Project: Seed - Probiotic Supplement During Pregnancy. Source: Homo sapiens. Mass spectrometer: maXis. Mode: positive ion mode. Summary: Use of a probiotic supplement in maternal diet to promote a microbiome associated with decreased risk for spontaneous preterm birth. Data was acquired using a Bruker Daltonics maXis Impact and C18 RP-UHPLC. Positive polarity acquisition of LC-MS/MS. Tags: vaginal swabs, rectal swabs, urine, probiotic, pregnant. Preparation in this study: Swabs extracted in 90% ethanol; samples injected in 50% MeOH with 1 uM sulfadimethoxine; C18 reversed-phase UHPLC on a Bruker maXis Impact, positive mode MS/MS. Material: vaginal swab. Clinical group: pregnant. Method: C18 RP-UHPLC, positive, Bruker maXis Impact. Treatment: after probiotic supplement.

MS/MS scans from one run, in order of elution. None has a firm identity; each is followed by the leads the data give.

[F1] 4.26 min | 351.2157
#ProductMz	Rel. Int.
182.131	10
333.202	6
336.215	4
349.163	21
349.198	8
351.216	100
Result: Tentative composition C18H32NaO5+. A better scan would help confirm this.

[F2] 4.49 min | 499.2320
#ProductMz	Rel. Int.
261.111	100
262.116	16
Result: The ion is C26H36NaO8+. A better scan would help confirm this.

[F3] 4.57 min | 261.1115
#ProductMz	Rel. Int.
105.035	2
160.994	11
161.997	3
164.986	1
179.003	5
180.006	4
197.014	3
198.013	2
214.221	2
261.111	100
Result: Tentative composition C13H18NaO4+. Another ion of the same compound would help confirm this.

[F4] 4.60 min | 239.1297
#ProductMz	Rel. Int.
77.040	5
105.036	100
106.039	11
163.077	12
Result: Likely formula C13H18O4 ([M+H]+, ion C13H19O4+). Class: Benzene and substituted derivatives.
Structure candidates for C13H18O4 [M+H]+, most likely first: 1-(2-hydroxypropoxy)propan-2-yl benzoate, CC(O)COCC(C)OC(=O)c1ccccc1 (0.08) | 2-(2-hydroxypropoxy)propyl benzoate, CC(O)COC(C)COC(=O)c1ccccc1 (0.06) | 3-(3-hydroxypropoxy)propyl benzoate, O=C(OCCCOCCCO)c1ccccc1 (0.06) | 1-(1-hydroxypropan-2-yloxy)propan-2-yl benzoate, CC(CO)OCC(C)OC(=O)c1ccccc1 (0.03) | 2-(1-hydroxypropan-2-yloxy)propyl benzoate, CC(CO)OC(C)COC(=O)c1ccccc1 (0.03) | other (0.74)
Fragment ions: 77.040: C6H5+ | 105.036: C7H5O+ | 163.077: C10H11O2+ (loss of C3H8O2)

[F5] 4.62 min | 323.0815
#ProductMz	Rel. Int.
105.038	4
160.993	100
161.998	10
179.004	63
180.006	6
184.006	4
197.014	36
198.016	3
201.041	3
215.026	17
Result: Likely metal adduct ion.

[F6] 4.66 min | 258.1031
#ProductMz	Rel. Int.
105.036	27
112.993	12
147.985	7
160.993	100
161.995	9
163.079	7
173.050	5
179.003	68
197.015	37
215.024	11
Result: Likely metal adduct ion.

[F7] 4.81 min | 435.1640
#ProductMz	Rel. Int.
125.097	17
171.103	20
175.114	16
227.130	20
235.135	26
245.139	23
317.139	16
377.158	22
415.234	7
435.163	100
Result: Tentative composition C20H28NaO9+. A better scan would help confirm this.
Fragment ions: 125.097: C8H13O+ | 171.103: C9H15O3+ | 227.130: C12H19O4+ | 235.135: C14H19O3+ | 435.163: precursor

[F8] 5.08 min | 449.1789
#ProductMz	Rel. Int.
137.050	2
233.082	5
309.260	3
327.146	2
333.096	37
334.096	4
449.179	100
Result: Tentative composition C21H30NaO9+. A better scan would help confirm this.
Fragment ions: 233.082: C13H13O4+ | 333.096: C15H18NaO7+ | 449.179: precursor

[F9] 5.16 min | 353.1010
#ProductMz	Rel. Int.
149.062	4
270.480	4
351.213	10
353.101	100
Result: Tentative composition C18H18NaO6+. A better scan would help confirm this.

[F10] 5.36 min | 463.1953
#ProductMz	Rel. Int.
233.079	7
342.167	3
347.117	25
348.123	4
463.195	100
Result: The ion is C22H32NaO9+. A better scan would help confirm this.

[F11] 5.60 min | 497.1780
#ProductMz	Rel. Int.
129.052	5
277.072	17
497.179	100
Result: Likely formula C25H30O9 ([M+Na]+, ion C25H30NaO9+). A better scan would help confirm this.
Fragment ions: 129.052: C4H10NaO3+ | 497.179: precursor

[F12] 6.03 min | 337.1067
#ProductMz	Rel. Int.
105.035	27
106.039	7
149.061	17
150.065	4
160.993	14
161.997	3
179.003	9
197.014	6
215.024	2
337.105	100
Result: [M+Na]+ of C18H18O5, probably Diethylene glycol dibenzoate, O=C(OCCOCCOC(=O)c1ccccc1)c1ccccc1.

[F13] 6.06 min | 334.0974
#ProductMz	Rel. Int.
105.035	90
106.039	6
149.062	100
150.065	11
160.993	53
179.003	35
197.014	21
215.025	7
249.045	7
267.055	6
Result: Formula candidates: C11H21NNaO7S+ (score 0.57, explains 98%). Top candidate: [M+Na]+ of C11H21NO7S. Under C11H21NNaO7S+: fragments: 267.055 C9H15O7S+, 249.045 C9H13O6S+.

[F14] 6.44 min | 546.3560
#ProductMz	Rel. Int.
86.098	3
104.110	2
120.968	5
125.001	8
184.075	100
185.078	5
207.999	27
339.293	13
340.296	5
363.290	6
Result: A weak lead: LPC 20:3, C28H52NO7P, [M+H]+.
Fragment ions: 120.968: C2H2O4P+ | 125.001: C2H6O4P+ | 207.999: C5H7NO6P+ | 339.293: C21H39O3+ | 363.290: C23H39O3+

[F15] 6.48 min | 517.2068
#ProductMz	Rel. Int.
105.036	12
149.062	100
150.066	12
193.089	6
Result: Tentative composition C27H33O10+. A better scan would help confirm this.
Structure candidates for C27H32O10 [M+H]+, most likely first: O=C(CCCC(=O)OCCOCCOC(=O)c1ccccc1)OCCOCCOC(=O)c1ccccc1 (in silico) (0.12) | CC(C)(C(=O)OCCOCCOC(=O)c1ccccc1)C(=O)OCCOCCOC(=O)c1ccccc1 (in silico) (0.03) | other (0.85)
Fragment ions: 105.036: C7H5O+ | 149.062: C9H9O2+

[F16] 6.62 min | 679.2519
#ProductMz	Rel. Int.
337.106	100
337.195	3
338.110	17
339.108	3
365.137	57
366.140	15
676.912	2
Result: Formula candidates: C40H39O10+ (score 0.11, explains 93%).

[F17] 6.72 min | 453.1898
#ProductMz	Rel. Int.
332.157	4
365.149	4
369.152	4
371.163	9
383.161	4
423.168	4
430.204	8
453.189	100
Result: Tentative composition C24H30NaO7+. A better scan would help confirm this.

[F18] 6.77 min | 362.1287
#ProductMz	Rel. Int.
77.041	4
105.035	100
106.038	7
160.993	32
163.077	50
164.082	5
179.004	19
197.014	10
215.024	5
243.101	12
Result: No confident match or formula.

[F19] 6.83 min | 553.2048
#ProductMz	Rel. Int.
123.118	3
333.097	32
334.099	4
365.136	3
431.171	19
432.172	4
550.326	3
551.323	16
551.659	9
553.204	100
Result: Tentative composition C28H34NaO10+. A better scan would help confirm this.
Structure candidates for C28H34O10 [M+Na]+, most likely first: bis[2-(2-benzoyloxyethoxy)ethyl] hexanedioate, O=C(CCCCC(=O)OCCOCCOC(=O)c1ccccc1)OCCOCCOC(=O)c1ccccc1 (0.34) | other (0.66)
Fragment ions: 123.118: C9H15+ | 553.204: precursor

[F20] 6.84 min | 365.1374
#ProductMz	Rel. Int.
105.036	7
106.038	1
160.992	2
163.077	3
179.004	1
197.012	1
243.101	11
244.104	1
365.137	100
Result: Tentatively Di(propylene glycol) dibenzoate, CC(COCC(C)OC(=O)c1ccccc1)OC(=O)c1ccccc1 (C20H22O5, [M+Na]+).
Structure candidates for C20H22O5 [M+Na]+, most likely first: Di(propylene glycol) dibenzoate, CC(COCC(C)OC(=O)c1ccccc1)OC(=O)c1ccccc1 (0.53) | 2-(2-benzoyloxypropoxy)propyl benzoate, CC(COC(=O)c1ccccc1)OCC(C)OC(=O)c1ccccc1 (0.16) | 2-(1-benzoyloxypropan-2-yloxy)propyl benzoate, CC(COC(=O)c1ccccc1)OC(C)COC(=O)c1ccccc1 (0.07) | other (0.24)
Fragment ions: 163.077: C10H11O2+ | 365.137: precursor

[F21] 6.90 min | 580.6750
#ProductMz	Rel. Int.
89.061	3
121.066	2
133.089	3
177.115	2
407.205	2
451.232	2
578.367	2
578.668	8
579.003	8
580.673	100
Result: By mass alone: 89.061 C4H9O2+.

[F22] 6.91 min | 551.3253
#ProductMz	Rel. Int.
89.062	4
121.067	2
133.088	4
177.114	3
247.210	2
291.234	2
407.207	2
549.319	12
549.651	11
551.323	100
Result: No confident match or formula.

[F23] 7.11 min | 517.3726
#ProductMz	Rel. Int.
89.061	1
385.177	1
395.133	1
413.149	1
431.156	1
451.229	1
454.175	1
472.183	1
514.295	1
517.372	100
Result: Tentative composition C26H54NaO8+. A better scan would help confirm this.

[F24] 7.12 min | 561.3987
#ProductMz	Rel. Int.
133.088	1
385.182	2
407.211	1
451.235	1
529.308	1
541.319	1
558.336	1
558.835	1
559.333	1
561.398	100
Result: Tentative composition C28H58NaO9+. A better scan would help confirm this.

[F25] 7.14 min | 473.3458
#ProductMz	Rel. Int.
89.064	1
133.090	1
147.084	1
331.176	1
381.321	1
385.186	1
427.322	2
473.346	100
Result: Tentative composition C24H50NaO7+. A better scan would help confirm this.

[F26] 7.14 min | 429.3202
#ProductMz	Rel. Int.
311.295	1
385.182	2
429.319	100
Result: Tentative composition C22H46NaO6+. A better scan would help confirm this.

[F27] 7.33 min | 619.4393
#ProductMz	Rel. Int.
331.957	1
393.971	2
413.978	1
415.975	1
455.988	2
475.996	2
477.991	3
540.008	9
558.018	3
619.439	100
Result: Tentative composition C31H64NaO10+. Another ion of the same compound would help confirm this.

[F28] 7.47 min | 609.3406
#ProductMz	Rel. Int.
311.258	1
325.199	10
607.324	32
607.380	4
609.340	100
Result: Tentative composition C34H50NaO8+.

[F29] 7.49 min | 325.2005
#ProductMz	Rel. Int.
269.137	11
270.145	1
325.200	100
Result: Tentatively dibutyl 2-butoxybutanedioate, CCCCOC(=O)CC(OCCCC)C(=O)OCCCC (C16H30O5, [M+Na]+). Another ion of the same compound would help confirm this.
Fragment ions: 269.137: C12H22NaO5+ (loss of C4H8) | 325.200: precursor

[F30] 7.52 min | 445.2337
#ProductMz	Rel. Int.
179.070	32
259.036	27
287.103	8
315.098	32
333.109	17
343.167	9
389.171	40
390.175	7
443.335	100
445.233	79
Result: Tentative composition C20H39NaO7P+.
Fragment ions: 259.036: C8H13NaO6P+ | 287.103: C11H21NaO5P+ | 315.098: C12H21NaO6P+ | 333.109: C12H23NaO7P+ | 389.171: C16H31NaO7P+ (loss of C4H8) | 445.233: precursor

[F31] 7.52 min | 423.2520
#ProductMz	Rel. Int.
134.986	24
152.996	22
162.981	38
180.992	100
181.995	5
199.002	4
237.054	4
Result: Tentatively dibutyl 2-dibutoxyphosphorylbutanedioate, CCCCOC(=O)CC(C(=O)OCCCC)P(=O)(OCCCC)OCCCC (C20H39O7P, [M+H]+).
Structure candidates for C20H39O7P [M+H]+, most likely first: dibutyl 2-dibutoxyphosphorylbutanedioate, CCCCOC(=O)CC(C(=O)OCCCC)P(=O)(OCCCC)OCCCC (0.64) | other (0.36)
Fragment ions: 134.986: C3H4O4P+ | 152.996: C3H6O5P+ | 162.981: C4H4O5P+ | 180.992: C4H6O6P+

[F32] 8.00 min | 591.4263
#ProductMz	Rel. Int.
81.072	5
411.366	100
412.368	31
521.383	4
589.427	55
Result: Tentative composition C35H59O7+.
Structure candidates for C35H58O7 [M+H]+, most likely first: CCC(CCC(C)C1CCC2C3C(=O)C=C4CC(OC5OC(CO)C(O)C(O)C5O)CCC4(C)C3CCC12C)C(C)C (0.29) | other (0.71)
Fragment ions: 411.366: C29H47O+ | 521.383: C31H53O6+ (loss of C4H6O)

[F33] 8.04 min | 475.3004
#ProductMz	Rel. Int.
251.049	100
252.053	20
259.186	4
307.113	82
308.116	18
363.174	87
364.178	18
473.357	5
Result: Likely formula C28H43O4P ([M+H]+, ion C28H44O4P+).
Structure candidates for C28H43O4P [M+H]+, most likely first: bis(2,4-ditert-butylphenyl) hydrogen phosphate, CC(C)(C)c1ccc(OP(=O)(O)Oc2ccc(C(C)(C)C)cc2C(C)(C)C)c(C(C)(C)C)c1 (0.30) | bis(2,6-ditert-butylphenyl) hydrogen phosphate, CC(C)(C)c1cccc(C(C)(C)C)c1OP(=O)(O)Oc1c(C(C)(C)C)cccc1C(C)(C)C (0.07) | CC(C)(C)CC(C)(C)c1ccc(OP(=O)(O)Oc2ccc(C(C)(C)CC(C)(C)C)cc2)cc1 (0.04) | bis(3,5-ditert-butylphenyl) hydrogen phosphate, CC(C)(C)c1cc(OP(=O)(O)Oc2cc(C(C)(C)C)cc(C(C)(C)C)c2)cc(C(C)(C)C)c1 (0.03) | other (0.56)
Fragment ions: 307.113: C16H20O4P+ | 363.174: C20H28O4P+

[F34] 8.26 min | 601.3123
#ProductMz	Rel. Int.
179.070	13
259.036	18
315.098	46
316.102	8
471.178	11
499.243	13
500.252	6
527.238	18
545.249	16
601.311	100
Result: Likely formula C28H51O10P ([M+Na]+, ion C28H51NaO10P+). A better scan would help confirm this.
Fragment ions: 471.178: C20H33NaO9P+ | 527.238: C24H41NaO9P+ (loss of C4H10O) | 545.249: C24H43NaO10P+ (loss of C4H8) | 601.311: precursor
